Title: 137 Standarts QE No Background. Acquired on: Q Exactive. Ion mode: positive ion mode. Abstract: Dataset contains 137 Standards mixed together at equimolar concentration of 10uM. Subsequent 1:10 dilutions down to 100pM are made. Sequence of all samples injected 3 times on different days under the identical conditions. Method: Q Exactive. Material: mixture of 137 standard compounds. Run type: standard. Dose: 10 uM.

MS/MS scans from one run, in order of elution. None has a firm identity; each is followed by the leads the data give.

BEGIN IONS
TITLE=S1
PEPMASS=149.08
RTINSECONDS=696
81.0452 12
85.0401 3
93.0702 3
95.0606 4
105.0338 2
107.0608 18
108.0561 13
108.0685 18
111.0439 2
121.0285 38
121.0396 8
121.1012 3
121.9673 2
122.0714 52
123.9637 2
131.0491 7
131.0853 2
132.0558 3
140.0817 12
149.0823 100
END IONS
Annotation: By mass alone: 95.0606 C5H7N2+, 81.0452 C4H5N2+.

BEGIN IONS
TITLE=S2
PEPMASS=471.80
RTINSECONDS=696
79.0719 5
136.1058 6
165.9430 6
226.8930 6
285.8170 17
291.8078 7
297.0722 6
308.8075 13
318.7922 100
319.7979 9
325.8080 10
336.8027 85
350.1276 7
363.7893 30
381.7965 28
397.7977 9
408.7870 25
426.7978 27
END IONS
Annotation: Likely inorganic or metal-containing ion. (p = 0.80)

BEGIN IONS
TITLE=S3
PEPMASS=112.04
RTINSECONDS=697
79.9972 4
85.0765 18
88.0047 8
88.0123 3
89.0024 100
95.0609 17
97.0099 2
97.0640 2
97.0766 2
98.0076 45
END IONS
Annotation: Not annotated.

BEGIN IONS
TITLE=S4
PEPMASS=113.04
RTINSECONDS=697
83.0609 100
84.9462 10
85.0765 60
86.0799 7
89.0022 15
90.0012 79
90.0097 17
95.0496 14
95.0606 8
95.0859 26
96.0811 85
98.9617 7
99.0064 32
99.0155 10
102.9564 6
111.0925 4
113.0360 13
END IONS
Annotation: Unassigned.

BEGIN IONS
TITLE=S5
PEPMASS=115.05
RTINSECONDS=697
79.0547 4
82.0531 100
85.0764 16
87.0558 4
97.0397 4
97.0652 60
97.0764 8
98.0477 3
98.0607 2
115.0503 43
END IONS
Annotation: No annotation.

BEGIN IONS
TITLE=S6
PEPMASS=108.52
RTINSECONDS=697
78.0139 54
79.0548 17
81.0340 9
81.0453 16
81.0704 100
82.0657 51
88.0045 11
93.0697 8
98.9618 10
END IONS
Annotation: No annotation.

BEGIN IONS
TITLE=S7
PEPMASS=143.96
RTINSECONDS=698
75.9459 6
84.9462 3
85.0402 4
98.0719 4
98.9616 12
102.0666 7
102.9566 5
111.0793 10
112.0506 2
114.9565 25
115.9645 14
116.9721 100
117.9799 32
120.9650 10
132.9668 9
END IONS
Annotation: Likely inorganic or metal-containing ion. (p = 0.80)

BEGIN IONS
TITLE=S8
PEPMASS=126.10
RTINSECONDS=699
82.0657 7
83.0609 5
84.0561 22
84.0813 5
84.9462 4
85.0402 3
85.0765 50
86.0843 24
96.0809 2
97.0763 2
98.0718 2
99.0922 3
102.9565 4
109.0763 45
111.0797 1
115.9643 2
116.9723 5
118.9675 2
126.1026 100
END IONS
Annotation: No annotation.
